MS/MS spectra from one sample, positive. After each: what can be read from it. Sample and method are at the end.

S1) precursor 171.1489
DOMINANT [>50%]: [171.149 [precursor]; 89.071 [C3H9N2O+ (C6H10 lost)]; 72.044 [C3H6NO+ (C6H13N lost)]]
INTERMEDIATE [15-50%]: [83.086 [C6H11+ (C3H8N2O lost)]; 69.070 [C5H9+ (C4H10N2O lost)]; 55.055 [C4H7+ (C5H12N2O lost)]]
MINOR [<15%]: [156.093; 143.086; 97.101 [C7H13+ (C2H6N2O lost)]; 94.061]
Assignment: C9H19N2O+; most likely C9H18N2O as [M+H]+. No structure assigned. Retention 0.0 min.
Possible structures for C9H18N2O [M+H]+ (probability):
  3-Cyclohexyl-1,1-dimethylurea, CN(C)C(=O)NC1CCCCC1: 31%
  not listed: 69%

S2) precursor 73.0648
DOMINANT [>50%]: [55.055 [C4H7+ (H2O lost)]]
INTERMEDIATE [15-50%]: [73.065 [precursor]]
MINOR [<15%]: [58.042; 55.018; 53.039]
Assignment: C4H9O+; most likely C4H8O as [M+H]+. No structure assigned. Retention 0.0 min.
Possible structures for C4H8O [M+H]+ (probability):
  Butanone, CCC(C)=O: 47%
  2-methylpropanal, CC(C)C=O: 11%
  not listed: 42%

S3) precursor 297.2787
DOMINANT [>50%]: [265.253 [C18H33O+ (CH4O lost)]; 247.242 [C18H31+ (CH6O2 lost)]; 95.086 [C7H11+]; 83.086 [C6H11+]; 81.070 [C6H9+]; 69.070 [C5H9+]; 57.070 [C4H9+]; 55.055 [C4H7+]]
INTERMEDIATE [15-50%]: [135.117 [C10H15+ (C9H22O2 lost)]; 97.101 [C7H13+]]
Assignment: A weak lead: FA 18:1 methyl ester, C19H36O2, [M+H]+. Retention 0.0 min.

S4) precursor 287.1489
DOMINANT [>50%]: [113.060 [C6H9O2+ (C8H14O4 lost)]]
MINOR [<15%]: [174.961; 139.005; 129.010; 95.085; 69.034 [C4H5O+]]
Assignment: Tentatively C=C(C)C(=O)OCCOCCOCCOC(=O)C(=C)C (C14H22O6, [M+H]+). Retention 0.1 min.
Possible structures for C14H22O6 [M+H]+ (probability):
  C=C(C)C(=O)OCCOCCOCCOC(=O)C(=C)C: 68%
  not listed: 32%

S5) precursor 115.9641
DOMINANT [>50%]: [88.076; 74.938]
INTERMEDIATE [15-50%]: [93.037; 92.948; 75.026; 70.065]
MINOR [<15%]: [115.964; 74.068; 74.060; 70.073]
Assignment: No confident formula. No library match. Retention 0.1 min.

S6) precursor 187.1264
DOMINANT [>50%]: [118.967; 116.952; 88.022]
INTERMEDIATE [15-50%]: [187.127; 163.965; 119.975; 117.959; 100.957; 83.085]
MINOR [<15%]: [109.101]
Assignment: Tentatively 3-cyclohexyl-1,1-dimethylthiourea, CN(C)C(=S)NC1CCCCC1 (C9H18N2S, [M+H]+). Some main peaks are unassigned, so the spectrum may be mixed. Retention 0.1 min.

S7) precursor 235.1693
DOMINANT [>50%]: [235.169 [precursor]]
INTERMEDIATE [15-50%]: [179.107 [C11H15O2+ (C4H8 lost)]; 57.070 [C4H9+ (C11H14O2 lost)]]
MINOR [<15%]: [217.195; 121.957; 107.085 [C8H11+ (C7H12O2 lost)]; 95.085 [C7H11+ (C8H12O2 lost)]; 91.054 [C7H7+ (C8H16O2 lost)]; 81.070 [C6H9+ (C9H14O2 lost)]; 67.054 [C5H7+ (C10H16O2 lost)]]
Assignment: Tentatively 3,5-Ditert-butyl-4-hydroxybenzaldehyde, CC(C)(C)c1cc(C=O)cc(C(C)(C)C)c1O (C15H22O2, [M+H]+). Retention 0.1 min.
Possible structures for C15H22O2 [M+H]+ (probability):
  3,5-Ditert-butyl-4-hydroxybenzaldehyde, CC(C)(C)c1cc(C=O)cc(C(C)(C)C)c1O: 50%
  3,5-Di-tert-butylsalicylaldehyde, CC(C)(C)c1cc(C=O)c(O)c(C(C)(C)C)c1: 6%
  not listed: 44%

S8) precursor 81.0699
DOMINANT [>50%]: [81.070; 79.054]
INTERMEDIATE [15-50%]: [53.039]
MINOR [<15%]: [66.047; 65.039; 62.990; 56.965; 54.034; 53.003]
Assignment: The ion is C6H9+. Retention 0.1 min.

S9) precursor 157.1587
DOMINANT [>50%]: [83.086 [C6H11+ (C4H10O lost)]; 69.070 [C5H9+ (C5H12O lost)]; 55.055 [C4H7+ (C6H14O lost)]]
INTERMEDIATE [15-50%]: [142.078; 115.964; 97.101 [C7H13+ (C3H8O lost)]; 97.065; 95.086 [C7H11+ (C3H10O lost)]; 93.070; 83.049]
Assignment: C10H21O+; most likely C10H20O as [M+H]+. No structure assigned. Retention 0.1 min.

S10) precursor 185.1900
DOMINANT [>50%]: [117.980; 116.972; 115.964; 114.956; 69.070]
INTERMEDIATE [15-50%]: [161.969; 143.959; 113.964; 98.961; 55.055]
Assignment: Reads as inorganic or metal-containing ion. Retention 0.1 min.

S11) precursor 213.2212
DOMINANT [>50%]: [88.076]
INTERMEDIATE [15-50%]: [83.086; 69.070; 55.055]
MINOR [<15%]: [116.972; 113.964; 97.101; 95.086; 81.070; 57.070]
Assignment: C14H29O+; most likely C14H28O as [M+H]+. No structure assigned. Retention 0.1 min.

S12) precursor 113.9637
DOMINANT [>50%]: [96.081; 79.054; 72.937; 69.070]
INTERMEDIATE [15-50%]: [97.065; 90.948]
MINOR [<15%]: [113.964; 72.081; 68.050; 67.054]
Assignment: Reads as iron adduct ion (FeC2H4NO+). Retention 0.1 min.

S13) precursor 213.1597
DOMINANT [>50%]: [88.076 [C4H10NO+ (C7H11NO lost)]]
INTERMEDIATE [15-50%]: [213.161 [precursor]; 113.964; 97.101 [C7H13+ (C4H8N2O2 lost)]; 83.086 [C6H11+ (C5H10N2O2 lost)]; 69.070 [C5H9+ (C6H12N2O2 lost)]; 55.055 [C4H7+ (C7H14N2O2 lost)]]
MINOR [<15%]: [116.972; 81.070 [C6H9+ (C5H12N2O2 lost)]; 57.070 [C4H9+ (C7H12N2O2 lost)]]
Assignment: C11H21N2O2+; most likely C11H20N2O2 as [M+H]+. No structure assigned. Retention 0.1 min.

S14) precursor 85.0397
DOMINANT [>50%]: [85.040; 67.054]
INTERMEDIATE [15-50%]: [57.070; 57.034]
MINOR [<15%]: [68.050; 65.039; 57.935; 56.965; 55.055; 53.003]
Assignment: By mass alone: 57.034 C3H5O+. No confident formula. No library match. Retention 0.1 min.

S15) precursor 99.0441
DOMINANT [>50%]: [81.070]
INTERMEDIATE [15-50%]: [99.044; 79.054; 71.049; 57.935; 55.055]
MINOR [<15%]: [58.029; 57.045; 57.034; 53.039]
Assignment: C5H7O2+; most likely C5H6O2 as [M+H]+. No structure assigned. Retention 0.1 min.

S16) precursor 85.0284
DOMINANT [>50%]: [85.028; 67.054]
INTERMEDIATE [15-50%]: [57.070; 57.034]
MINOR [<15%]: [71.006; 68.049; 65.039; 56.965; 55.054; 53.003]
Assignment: C4H5O2+; most likely C4H4O2 as [M+H]+. No structure assigned. Retention 0.1 min.

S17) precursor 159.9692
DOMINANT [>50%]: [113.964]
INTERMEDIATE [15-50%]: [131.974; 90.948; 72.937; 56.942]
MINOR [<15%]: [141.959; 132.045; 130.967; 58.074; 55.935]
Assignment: Reads as inorganic or metal-containing ion. Retention 0.1 min.

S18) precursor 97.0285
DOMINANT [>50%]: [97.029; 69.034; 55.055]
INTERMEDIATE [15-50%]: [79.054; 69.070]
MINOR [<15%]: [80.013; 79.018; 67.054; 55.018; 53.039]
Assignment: C5H5O2+; most likely C5H4O2 as [M+H]+. No structure assigned. Retention 0.1 min.

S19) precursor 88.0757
DOMINANT [>50%]: [88.076 [precursor]]
INTERMEDIATE [15-50%]: [70.065 [C4H8N+ (H2O lost)]]
MINOR [<15%]: [86.006; 72.998; 71.013; 60.045 [C2H6NO+ (C2H4 lost)]; 53.039]
Assignment: C4H10NO+; most likely C4H9NO as [M+H]+. No structure assigned. This scan alone may not settle the call. Retention 0.1 min.
Possible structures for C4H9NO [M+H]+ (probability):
  2-(1-Aziridinyl)ethanol, OCCN1CC1: 8%
  pyrrolidin-3-ol, OC1CCNC1: 4%
  not listed: 88%

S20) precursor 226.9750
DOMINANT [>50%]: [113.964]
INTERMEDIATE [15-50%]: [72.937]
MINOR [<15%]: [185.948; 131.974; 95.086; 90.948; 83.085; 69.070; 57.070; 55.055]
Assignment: Reads as iron adduct ion (FeC6H7N2O4+). Retention 0.1 min.

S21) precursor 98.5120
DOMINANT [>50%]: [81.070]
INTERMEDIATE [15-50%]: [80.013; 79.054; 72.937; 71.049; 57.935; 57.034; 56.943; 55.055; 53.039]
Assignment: No confident formula. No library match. Retention 0.2 min.

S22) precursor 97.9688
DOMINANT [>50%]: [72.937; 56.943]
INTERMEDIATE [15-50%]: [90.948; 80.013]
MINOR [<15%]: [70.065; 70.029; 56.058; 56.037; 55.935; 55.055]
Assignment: Reads as inorganic or metal-containing ion. Retention 0.2 min.

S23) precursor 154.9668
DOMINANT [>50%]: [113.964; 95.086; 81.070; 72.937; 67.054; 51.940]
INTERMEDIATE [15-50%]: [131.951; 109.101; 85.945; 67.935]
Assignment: Reads as inorganic or metal-containing ion. Retention 0.2 min.

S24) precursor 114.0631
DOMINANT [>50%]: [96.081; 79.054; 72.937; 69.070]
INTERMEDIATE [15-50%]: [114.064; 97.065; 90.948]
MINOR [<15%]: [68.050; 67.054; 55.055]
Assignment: The ion is C6H9O2+. The selected precursor is its M+1 isotope peak. Retention 0.2 min.

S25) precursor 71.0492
DOMINANT [>50%]: [71.049 [precursor]]
INTERMEDIATE [15-50%]: [53.039 [C4H5+ (H2O lost)]]
MINOR [<15%]: [55.029; 53.826; 53.003]
Assignment: The ion is C4H7O+. Retention 0.2 min.
Possible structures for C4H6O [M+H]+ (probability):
  Methyl vinyl ketone, C=CC(C)=O: 14%
  2-methylcyclopropen-1-ol, CC1=C(O)C1: 7%
  2-oxabicyclo[1.1.1]pentane, C1C2CC1O2: 5%
  not listed: 74%

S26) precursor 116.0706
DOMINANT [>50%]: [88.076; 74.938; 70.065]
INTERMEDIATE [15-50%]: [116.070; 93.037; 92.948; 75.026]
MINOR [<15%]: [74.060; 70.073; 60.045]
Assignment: The ion is C5H10NO2+. Retention 0.2 min.

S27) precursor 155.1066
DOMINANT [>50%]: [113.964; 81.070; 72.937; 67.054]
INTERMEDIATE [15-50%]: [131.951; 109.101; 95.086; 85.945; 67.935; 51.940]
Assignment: C9H15O2+; most likely C9H14O2 as [M+H]+. No structure assigned. Some main peaks are unassigned, so the spectrum may be mixed. Retention 0.2 min.

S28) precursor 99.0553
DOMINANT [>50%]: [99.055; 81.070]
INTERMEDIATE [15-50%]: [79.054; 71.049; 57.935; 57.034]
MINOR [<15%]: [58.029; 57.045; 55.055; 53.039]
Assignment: Tentative composition C4H7N2O+. This spectrum alone may not be enough to confirm it. Retention 0.2 min.

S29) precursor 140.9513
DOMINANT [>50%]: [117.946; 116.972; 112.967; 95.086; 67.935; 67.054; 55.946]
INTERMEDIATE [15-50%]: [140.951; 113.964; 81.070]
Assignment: Reads as inorganic or metal-containing ion. Retention 0.2 min.

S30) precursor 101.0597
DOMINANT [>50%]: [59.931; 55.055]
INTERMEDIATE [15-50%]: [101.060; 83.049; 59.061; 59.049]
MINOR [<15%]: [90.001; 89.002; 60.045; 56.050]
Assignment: C5H9O2+; most likely C5H8O2 as [M+H]+. No structure assigned. Retention 0.2 min.

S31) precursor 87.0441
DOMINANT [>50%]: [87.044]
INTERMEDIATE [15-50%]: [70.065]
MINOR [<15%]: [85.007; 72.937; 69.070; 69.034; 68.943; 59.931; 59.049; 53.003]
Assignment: Neutral losses: H2O to 69.034, CO to 59.049. By mass alone: 69.034 C4H5O+, 59.049 C3H7O+. No confident formula. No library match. Retention 0.2 min.

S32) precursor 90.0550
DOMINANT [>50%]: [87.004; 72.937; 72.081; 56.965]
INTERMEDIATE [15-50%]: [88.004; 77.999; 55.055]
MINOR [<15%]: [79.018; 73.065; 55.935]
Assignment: The ion is C3H8NO2+. Some main peaks are unassigned, so the spectrum may be mixed. Retention 0.2 min.

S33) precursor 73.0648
DOMINANT [>50%]: [56.058; 55.055 [C4H7+ (H2O lost)]]
INTERMEDIATE [15-50%]: [73.065 [precursor]]
MINOR [<15%]: [71.029; 58.061; 58.042; 57.058; 56.050; 55.935; 53.039]
Assignment: C4H9O+; most likely C4H8O as [M+H]+. No structure assigned. Retention 0.2 min.
Possible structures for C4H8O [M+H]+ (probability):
  2-methylpropanal, CC(C)C=O: 39%
  Butanone, CCC(C)=O: 11%
  not listed: 50%

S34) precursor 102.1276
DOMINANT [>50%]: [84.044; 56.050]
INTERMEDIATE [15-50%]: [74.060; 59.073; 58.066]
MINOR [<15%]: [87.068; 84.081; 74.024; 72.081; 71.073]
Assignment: C6H16N+; most likely C6H15N as [M+H]+. No structure assigned. Retention 0.2 min.

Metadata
Mass spectrometer: Q Exactive
Preparation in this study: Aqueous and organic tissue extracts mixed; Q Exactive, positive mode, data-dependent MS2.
Run type: pooled QC
Method: Q Exactive, positive mode, ddMS2
Data set: Mice GIMap Oesophagus Positive
Repository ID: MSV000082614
